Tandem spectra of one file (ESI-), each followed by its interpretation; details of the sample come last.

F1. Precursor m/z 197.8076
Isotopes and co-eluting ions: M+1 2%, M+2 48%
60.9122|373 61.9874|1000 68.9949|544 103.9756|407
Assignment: Likely inorganic or metal-containing ion. Confidence 0.65. Observed at 21 s. Collision energy 57.

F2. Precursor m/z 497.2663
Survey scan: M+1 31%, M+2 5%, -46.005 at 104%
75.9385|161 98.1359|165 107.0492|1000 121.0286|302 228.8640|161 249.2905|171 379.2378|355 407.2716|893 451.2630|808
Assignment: Ion formula C28H37N2O6-; adduct and structure open. Observed at 24 s. Collision energy 57.

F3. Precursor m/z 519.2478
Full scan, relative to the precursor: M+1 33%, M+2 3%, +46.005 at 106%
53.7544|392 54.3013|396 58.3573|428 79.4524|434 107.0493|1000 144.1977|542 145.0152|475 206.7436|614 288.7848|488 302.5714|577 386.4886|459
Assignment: Best ion formula, uncertain: C28H36N2NaO6-. Another ion of the same compound would help confirm this. Some main peaks are unassigned, so the spectrum may be mixed. Observed at 24 s. Collision energy 57.

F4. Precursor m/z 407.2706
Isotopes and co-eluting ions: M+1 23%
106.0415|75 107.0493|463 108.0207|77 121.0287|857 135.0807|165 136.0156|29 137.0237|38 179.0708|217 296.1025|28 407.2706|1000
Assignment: Candidate ion formulas, none certain: C24H40O3P- (95% of fragment height). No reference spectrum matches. Observed at 25 s. Collision energy 57.

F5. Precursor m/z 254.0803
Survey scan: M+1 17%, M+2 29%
79.2904|155 88.0396|316(C3H6NO2- (C6H11ClO3 lost)) 102.3032|146 144.3584|156 147.5698|154 218.1033|1000(C9H16NO5- (HCl lost))
Assignment: Best ion formula, uncertain: C9H17ClNO5-. Confidence 0.85. Observed at 60 s. Collision energy 57.

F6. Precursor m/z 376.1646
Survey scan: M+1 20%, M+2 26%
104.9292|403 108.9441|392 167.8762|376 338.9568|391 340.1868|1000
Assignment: Ion formula C16H27ClN3O5-; adduct and structure open. Another ion of the same compound would help confirm this. Some main peaks are unassigned, so the spectrum may be mixed. Observed at 71 s. Collision energy 57.

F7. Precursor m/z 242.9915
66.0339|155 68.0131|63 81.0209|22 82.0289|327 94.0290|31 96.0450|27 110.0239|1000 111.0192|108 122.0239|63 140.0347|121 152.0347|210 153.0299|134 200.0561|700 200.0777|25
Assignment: No confident formula. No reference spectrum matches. The spectrum may be mixed. Observed at 102 s. Collision energy 57.

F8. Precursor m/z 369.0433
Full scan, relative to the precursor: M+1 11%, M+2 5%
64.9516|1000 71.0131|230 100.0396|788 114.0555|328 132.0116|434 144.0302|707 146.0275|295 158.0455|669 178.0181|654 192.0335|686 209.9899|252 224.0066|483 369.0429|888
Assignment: No confident formula. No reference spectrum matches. Observed at 163 s. Collision energy 57.

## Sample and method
Mass spectrometer: Thermo Q Exactive HF hybrid Orbitrap
Preparation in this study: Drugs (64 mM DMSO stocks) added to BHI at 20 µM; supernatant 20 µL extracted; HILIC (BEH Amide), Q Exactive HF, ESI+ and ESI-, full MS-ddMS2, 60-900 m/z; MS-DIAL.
Dose: 20 µM
Medium: Brain Heart Infusion
Treatment: Repaglinide
Material: bacterial growth medium
Run type: medium control
Title: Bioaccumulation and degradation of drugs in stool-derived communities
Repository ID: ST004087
